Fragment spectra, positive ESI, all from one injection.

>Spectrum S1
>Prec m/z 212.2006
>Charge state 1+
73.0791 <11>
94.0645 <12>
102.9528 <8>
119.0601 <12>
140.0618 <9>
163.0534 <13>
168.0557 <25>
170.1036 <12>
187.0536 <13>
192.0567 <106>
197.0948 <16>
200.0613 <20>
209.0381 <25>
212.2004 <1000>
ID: Ion formula probably C13H26NO+. This scan alone may not settle the call. tR 8.2 min.

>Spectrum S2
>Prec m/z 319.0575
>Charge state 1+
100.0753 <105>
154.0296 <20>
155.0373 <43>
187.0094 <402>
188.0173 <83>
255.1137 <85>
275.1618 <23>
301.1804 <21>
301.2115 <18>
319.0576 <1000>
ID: Likely formula C10H20N2O2S3 ([M+Na]+, ion C10H20N2NaO2S3+). tR 8.2 min.
Chance of each structure for C10H20N2O2S3 [M+Na]+: CCN(CC)C(=O)SSSC(=O)N(CC)CC (in silico) 0.20 | something else 0.80
Peak formulas, by exact mass: 319.0576: C10H20N2NaO2S3+ (precursor) | 255.1137: C10H20N2NaO2S+ (loss of S2) | 188.0173: C5H11NNaOS2+ | 154.0296: C5H9NNaOS+ | 100.0753: C5H10NO+

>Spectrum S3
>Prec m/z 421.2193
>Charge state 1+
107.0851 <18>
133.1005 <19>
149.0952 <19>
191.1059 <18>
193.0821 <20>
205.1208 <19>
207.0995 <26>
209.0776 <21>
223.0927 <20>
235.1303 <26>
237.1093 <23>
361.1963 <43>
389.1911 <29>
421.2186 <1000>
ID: Ion formula probably C21H34NaO7+. tR 8.2 min.
Peak formulas, by exact mass: 421.2186: C21H34NaO7+ (precursor) | 237.1093: C11H18NaO4+ | 235.1303: C12H20NaO3+ | 223.0927: C10H16NaO4+ | 209.0776: C9H14NaO4+ | 207.0995: C10H16NaO3+ | 205.1208: C13H17O2+ | 193.0821: C9H14NaO3+ | 191.1059: C12H15O2+ | 149.0952: C10H13O+ | 133.1005: C10H13+ | 107.0851: C8H11+

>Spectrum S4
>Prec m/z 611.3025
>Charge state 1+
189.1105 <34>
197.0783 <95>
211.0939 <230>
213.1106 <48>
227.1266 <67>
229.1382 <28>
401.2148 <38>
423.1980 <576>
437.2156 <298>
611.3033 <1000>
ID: Ion formula probably C29H48NaO12+. tR 8.2 min.
Peak formulas, by exact mass: 611.3033: C29H48NaO12+ (precursor) | 437.2156: C23H33O8+ | 423.1980: C20H32NaO8+ | 227.1266: C12H19O4+ | 213.1106: C11H17O4+ | 211.0939: C9H16NaO4+ | 197.0783: C8H14NaO4+

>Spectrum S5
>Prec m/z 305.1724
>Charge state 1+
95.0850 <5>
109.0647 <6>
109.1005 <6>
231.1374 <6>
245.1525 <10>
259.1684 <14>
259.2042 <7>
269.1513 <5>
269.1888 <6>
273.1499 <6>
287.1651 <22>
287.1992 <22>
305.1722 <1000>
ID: Ion formula probably C16H26NaO4+. This scan alone may not settle the call. tR 8.3 min.

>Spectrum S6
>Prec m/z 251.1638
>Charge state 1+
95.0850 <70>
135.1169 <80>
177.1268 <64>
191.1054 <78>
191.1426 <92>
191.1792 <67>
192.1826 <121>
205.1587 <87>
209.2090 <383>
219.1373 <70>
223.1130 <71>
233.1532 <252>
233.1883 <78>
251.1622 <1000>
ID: Composition C15H23O3+; not identified further. tR 8.3 min.
Peak formulas, by exact mass: 251.1622: C15H23O3+ (precursor) | 233.1532: C15H21O2+ (loss of H2O) | 219.1373: C14H19O2+ (loss of CH4O) | 205.1587: C14H21O+ (loss of CH2O2) | 191.1426: C13H19O+ (loss of C2H4O2) | 191.1054: C12H15O2+ (loss of C3H8O) | 177.1268: C12H17O+ (loss of C3H6O2) | 135.1169: C10H15+ | 95.0850: C7H11+

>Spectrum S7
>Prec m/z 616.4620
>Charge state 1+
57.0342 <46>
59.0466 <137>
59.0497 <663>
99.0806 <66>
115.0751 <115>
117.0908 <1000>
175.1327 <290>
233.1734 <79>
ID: Tentatively PPG (10), CC(O)COC(C)COC(C)COC(C)COC(C)COC(C)COC(C)COC(C)COC(C)COC(C)CO (C30H62O11, [M+NH4]+). Likely class: Organooxygen compounds. tR 8.4 min.
Chance of each structure for C30H62O11 [M+NH4]+: PPG (10), CC(O)COC(C)COC(C)COC(C)COC(C)COC(C)COC(C)COC(C)COC(C)COC(C)CO 0.65 | CC(O)COC(C)COC(C)COC(C)COC(C)COCC(C)OCC(C)OCC(C)OCC(C)OCC(C)O 0.07 | something else 0.28
Peak formulas, by exact mass: 233.1734: C12H25O4+ | 175.1327: C9H19O3+ | 117.0908: C6H13O2+ | 115.0751: C6H11O2+ | 99.0806: C6H11O+ | 59.0497: C3H7O+ | 57.0342: C3H5O+

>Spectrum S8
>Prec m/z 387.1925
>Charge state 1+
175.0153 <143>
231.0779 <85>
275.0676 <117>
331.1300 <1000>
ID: Ion formula probably C21H27N2O5+. This scan alone may not settle the call. tR 8.4 min.

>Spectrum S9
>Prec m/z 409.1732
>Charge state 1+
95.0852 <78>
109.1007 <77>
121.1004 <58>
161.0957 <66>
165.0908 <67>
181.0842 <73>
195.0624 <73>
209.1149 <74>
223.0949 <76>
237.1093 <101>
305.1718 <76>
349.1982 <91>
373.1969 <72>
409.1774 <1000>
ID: Ion formula probably C21H26N2NaO5+. This ion alone may not settle the call. tR 8.5 min.
Peak formulas, by exact mass: 237.1093: C11H18NaO4+ | 209.1149: C10H18NaO3+ | 195.0624: C8H12NaO4+ | 165.0908: C10H13O2+ | 161.0957: C11H13O+ | 121.1004: C9H13+ | 109.1007: C8H13+ | 95.0852: C7H11+

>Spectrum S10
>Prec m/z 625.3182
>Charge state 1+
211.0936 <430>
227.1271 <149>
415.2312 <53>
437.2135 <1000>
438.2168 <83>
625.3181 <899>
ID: Ion formula probably C30H50NaO12+. tR 8.5 min.
Peak formulas, by exact mass: 625.3181: C30H50NaO12+ (precursor) | 437.2135: C21H34NaO8+ | 415.2312: C21H35O8+ | 227.1271: C12H19O4+ | 211.0936: C9H16NaO4+

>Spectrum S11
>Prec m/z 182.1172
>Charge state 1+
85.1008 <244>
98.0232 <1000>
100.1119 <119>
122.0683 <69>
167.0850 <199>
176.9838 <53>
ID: Composition C10H16NO2+; not identified further. This scan alone may not settle the call. tR 8.5 min.
Peak formulas, by exact mass: 100.1119: C6H14N+ (loss of C4H2O2) | 98.0232: C4H4NO2+ (loss of C6H12) | 85.1008: C6H13+ (loss of C4H3NO2)

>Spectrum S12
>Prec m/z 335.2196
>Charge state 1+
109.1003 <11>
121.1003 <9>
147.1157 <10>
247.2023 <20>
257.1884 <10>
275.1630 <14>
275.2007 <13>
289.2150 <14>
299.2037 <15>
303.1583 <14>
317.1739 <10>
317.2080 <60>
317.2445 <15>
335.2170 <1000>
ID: Likely formula C18H32O4 ([M+Na]+, ion C18H32NaO4+). This scan alone may not settle the call. tR 8.6 min.
Peak formulas, by exact mass: 335.2170: C18H32NaO4+ (precursor) | 317.2080: C18H30NaO3+ (loss of H2O) | 275.2007: C18H27O2+ (loss of H5NaO2) | 257.1884: C18H25O+ (loss of H7NaO3) | 247.2023: C15H28NaO+ (loss of C3H4O3) | 147.1157: C11H15+ | 121.1003: C9H13+ | 109.1003: C8H13+

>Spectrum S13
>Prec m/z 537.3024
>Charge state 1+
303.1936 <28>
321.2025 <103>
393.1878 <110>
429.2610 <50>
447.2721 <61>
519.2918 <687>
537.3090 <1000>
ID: Neutral losses: H2O to 519.2918. tR 8.6 min.

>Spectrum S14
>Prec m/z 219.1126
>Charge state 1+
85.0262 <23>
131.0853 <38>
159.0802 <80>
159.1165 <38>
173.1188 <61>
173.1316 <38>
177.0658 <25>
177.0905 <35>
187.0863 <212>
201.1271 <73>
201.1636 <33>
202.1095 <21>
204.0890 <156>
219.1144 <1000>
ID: Candidate ion formulas, none certain: C12H15N2O2+ 0.61. If right, neutral C12H14N2O2, [M+H]+. If C12H15N2O2+: assigned ions: 187.0863 C11H11N2O+, 177.0905 C11H13O2+, 177.0658 C9H9N2O2+, 159.0802 C11H11O+, 131.0853 C10H11+. Neutral losses: CH4O to 187.0863, C3H6 to 177.0658. tR 8.6 min.

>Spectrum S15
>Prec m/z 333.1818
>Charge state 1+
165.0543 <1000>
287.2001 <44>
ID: Tentatively Isoxaben, CCC(C)(CC)c1cc(NC(=O)c2c(OC)cccc2OC)on1 (C18H24N2O4, [M+H]+). Likely class: Benzene and substituted derivatives. tR 8.7 min.
Chance of each structure for C18H24N2O4 [M+H]+: Isoxaben, CCC(C)(CC)c1cc(NC(=O)c2c(OC)cccc2OC)on1 0.53 | something else 0.47
Peak formulas, by exact mass: 165.0543: C9H9O3+

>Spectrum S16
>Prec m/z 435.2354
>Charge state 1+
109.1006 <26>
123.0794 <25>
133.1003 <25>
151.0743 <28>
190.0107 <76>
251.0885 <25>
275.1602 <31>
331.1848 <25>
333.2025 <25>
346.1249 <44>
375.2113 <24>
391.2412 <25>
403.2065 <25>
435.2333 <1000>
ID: Ion formula probably C22H36NaO7+. tR 8.7 min.
Peak formulas, by exact mass: 435.2333: C22H36NaO7+ (precursor) | 333.2025: C18H30NaO4+ | 275.1602: C15H24NaO3+ | 251.0885: C11H16NaO5+ | 190.0107: C6H6O7+• | 151.0743: C9H11O2+ | 133.1003: C10H13+ | 123.0794: C8H11O+ | 109.1006: C8H13+

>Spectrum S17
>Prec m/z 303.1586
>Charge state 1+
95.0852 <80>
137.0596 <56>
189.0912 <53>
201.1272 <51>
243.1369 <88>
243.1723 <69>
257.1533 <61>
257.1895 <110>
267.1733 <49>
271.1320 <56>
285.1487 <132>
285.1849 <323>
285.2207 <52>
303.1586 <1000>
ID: Composition C18H23O4+; not identified further. tR 8.7 min.
Peak formulas, by exact mass: 303.1586: C18H23O4+ (precursor) | 285.1487: C18H21O3+ (loss of H2O) | 271.1320: C17H19O3+ (loss of CH4O) | 257.1533: C17H21O2+ (loss of CH2O2) | 243.1369: C16H19O2+ (loss of C2H4O2) | 201.1272: C14H17O+ | 189.0912: C12H13O2+ | 137.0596: C8H9O2+ | 95.0852: C7H11+

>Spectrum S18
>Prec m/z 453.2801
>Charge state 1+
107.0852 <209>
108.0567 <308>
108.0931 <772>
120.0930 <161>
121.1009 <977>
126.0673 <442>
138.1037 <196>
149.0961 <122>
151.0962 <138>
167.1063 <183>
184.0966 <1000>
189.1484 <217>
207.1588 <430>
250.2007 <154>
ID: Candidate ion formulas, none certain: C20H41N2O9+ 0.29. Neutral losses: C8H13NO5 to 250.2007. By mass alone: 167.1063 C10H15O2+, 151.0962 C6H15O4+, 149.0961 C10H13O+, 121.1009 C9H13+, 107.0852 C8H11+. tR 8.7 min.

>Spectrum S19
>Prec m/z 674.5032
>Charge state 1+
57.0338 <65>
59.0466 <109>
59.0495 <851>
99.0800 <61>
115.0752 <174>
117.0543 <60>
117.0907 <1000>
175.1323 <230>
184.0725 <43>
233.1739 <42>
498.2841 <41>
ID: Likely PPG (11), CC(O)COC(C)COC(C)COC(C)COC(C)COC(C)COC(C)COC(C)COC(C)COC(C)COC(C)CO (C33H68O12, [M+NH4]+). Likely class: Organooxygen compounds. tR 8.8 min.
Chance of each structure for C33H68O12 [M+NH4]+: PPG (11), CC(O)COC(C)COC(C)COC(C)COC(C)COC(C)COC(C)COC(C)COC(C)COC(C)COC(C)CO 0.86 | something else 0.14
Peak formulas, by exact mass: 233.1739: C12H25O4+ | 175.1323: C9H19O3+ | 117.0907: C6H13O2+ | 117.0543: C5H9O3+ | 115.0752: C6H11O2+ | 99.0800: C6H11O+ | 59.0495: C3H7O+ | 57.0338: C3H5O+

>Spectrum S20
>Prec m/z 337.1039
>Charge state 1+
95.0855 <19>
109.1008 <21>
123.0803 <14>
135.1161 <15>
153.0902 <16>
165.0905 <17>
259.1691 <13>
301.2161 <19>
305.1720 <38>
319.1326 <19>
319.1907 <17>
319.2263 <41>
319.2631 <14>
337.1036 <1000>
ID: Ion formula probably C18H18NaO5+. This scan alone may not settle the call. tR 8.9 min.
Peak formulas, by exact mass: 337.1036: C18H18NaO5+ (precursor) | 165.0905: C10H13O2+ | 153.0902: C9H13O2+ | 135.1161: C10H15+ | 123.0803: C8H11O+ | 109.1008: C8H13+ | 95.0855: C7H11+

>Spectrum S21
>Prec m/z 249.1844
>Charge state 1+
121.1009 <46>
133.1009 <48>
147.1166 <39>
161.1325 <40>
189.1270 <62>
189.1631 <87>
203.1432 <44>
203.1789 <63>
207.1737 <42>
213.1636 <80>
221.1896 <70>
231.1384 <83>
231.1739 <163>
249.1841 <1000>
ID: Likely formula C16H24O2 ([M+H]+, ion C16H25O2+). tR 8.9 min.
Chance of each structure for C16H24O2 [M+H]+: CC1=C2CC3CC(CO)C(C)C2(CC1=O)C3(C)C 0.05 | CCC12CCC3=C(C)C(=O)CCC3C1CCC2O 0.03 | C=C1CC2(C)CC3C(C(C)(C)O)CC(C)(C2=O)C13 0.03 | something else 0.89
Peak formulas, by exact mass: 249.1841: C16H25O2+ (precursor) | 231.1739: C16H23O+ (loss of H2O) | 221.1896: C15H25O+ (loss of CO) | 213.1636: C16H21+ (loss of 2 H2O) | 207.1737: C14H23O+ (loss of C2H2O) | 203.1789: C15H23+ (loss of CH2O2) | 203.1432: C14H19O+ (loss of C2H6O) | 189.1631: C14H21+ (loss of C2H4O2) | 189.1270: C13H17O+ (loss of C3H8O) | 161.1325: C12H17+ (loss of C4H8O2) | 147.1166: C11H15+ | 133.1009: C10H13+ | 121.1009: C9H13+

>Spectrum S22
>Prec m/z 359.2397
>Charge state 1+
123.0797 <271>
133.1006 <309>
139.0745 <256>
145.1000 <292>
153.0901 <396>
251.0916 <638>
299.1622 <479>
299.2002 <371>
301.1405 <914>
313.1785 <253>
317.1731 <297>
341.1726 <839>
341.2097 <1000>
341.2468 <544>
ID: Ion formula probably C17H36NaO6+. This ion alone may not settle the call. tR 8.9 min.

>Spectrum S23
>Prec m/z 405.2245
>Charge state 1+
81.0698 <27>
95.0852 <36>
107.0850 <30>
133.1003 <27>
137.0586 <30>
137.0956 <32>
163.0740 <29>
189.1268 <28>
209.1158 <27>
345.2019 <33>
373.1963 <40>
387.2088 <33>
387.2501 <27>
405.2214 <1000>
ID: Ion formula probably C21H34NaO6+. tR 9.0 min.
Peak formulas, by exact mass: 405.2214: C21H34NaO6+ (precursor) | 345.2019: C19H30NaO4+ (loss of C2H4O2) | 209.1158: C12H17O3+ | 189.1268: C13H17O+ | 163.0740: C10H11O2+ | 137.0956: C9H13O+ | 137.0586: C8H9O2+ | 133.1003: C10H13+ | 107.0850: C8H11+ | 95.0852: C7H11+ | 81.0698: C6H9+

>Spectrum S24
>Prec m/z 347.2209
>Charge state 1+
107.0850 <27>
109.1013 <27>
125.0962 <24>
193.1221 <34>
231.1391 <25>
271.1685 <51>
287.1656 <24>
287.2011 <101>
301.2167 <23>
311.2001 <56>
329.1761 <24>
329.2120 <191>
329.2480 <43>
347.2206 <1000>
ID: Composition C21H31O4+; not identified further. tR 9.1 min.

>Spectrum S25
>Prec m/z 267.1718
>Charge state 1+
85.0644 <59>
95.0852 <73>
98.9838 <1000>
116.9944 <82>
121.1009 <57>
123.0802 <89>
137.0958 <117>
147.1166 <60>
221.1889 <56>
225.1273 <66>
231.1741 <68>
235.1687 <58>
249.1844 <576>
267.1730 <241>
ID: Tentatively Tributyl phosphate, CCCCOP(=O)(OCCCC)OCCCC (C12H27O4P, [M+H]+). This scan alone may not settle the call. tR 9.2 min.
Chance of each structure for C12H27O4P [M+H]+: Tributyl phosphate, CCCCOP(=O)(OCCCC)OCCCC 0.53 | Triisobutyl phosphate, CC(C)COP(=O)(OCC(C)C)OCC(C)C 0.04 | something else 0.43
Peak formulas, by exact mass: 267.1730: C12H28O4P+ (precursor) | 147.1166: C11H15+ | 137.0958: C9H13O+ | 123.0802: C8H11O+ | 121.1009: C9H13+ | 98.9838: H4O4P+ | 95.0852: C7H11+ | 85.0644: C5H9O+

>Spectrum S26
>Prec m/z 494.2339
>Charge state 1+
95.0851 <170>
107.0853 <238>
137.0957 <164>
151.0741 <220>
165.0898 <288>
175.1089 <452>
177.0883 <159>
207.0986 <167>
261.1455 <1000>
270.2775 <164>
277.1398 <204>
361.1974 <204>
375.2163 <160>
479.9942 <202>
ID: By mass alone: 137.0957 C9H13O+, 107.0853 C8H11+, 95.0851 C7H11+. tR 9.2 min.

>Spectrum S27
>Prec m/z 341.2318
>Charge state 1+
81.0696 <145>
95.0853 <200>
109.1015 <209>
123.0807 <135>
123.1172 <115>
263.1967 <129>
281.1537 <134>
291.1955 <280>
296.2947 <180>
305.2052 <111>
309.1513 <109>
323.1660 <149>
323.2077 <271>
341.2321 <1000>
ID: Ion formula probably C19H33O5+. tR 9.2 min.
Peak formulas, by exact mass: 341.2321: C19H33O5+ (precursor) | 291.1955: C18H27O3+ (loss of CH6O2) | 123.1172: C9H15+ | 123.0807: C8H11O+ | 109.1015: C8H13+ | 95.0853: C7H11+ | 81.0696: C6H9+

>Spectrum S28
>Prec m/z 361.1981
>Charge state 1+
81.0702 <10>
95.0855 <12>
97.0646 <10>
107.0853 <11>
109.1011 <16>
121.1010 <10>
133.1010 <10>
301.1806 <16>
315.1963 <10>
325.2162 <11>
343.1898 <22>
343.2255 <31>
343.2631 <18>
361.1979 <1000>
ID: Ion formula probably C19H30NaO5+. tR 9.3 min.
Peak formulas, by exact mass: 361.1979: C19H30NaO5+ (precursor) | 133.1010: C10H13+ | 121.1010: C9H13+ | 109.1011: C8H13+ | 107.0853: C8H11+ | 97.0646: C6H9O+ | 95.0855: C7H11+ | 81.0702: C6H9+

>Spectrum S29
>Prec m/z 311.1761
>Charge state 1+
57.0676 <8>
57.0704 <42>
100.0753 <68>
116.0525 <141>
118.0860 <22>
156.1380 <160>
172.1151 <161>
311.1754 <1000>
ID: By mass alone: 156.1380 C9H18NO+, 118.0860 C5H12NO2+, 100.0753 C5H10NO+. tR 9.3 min.

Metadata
Source given for the study: environmental samples
Mass spectrometer: LTQ Orbitrap Elite
Study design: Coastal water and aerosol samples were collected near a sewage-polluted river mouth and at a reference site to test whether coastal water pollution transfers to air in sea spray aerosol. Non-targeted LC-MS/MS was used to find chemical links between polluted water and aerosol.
Material: sea spray aerosol on filter
Data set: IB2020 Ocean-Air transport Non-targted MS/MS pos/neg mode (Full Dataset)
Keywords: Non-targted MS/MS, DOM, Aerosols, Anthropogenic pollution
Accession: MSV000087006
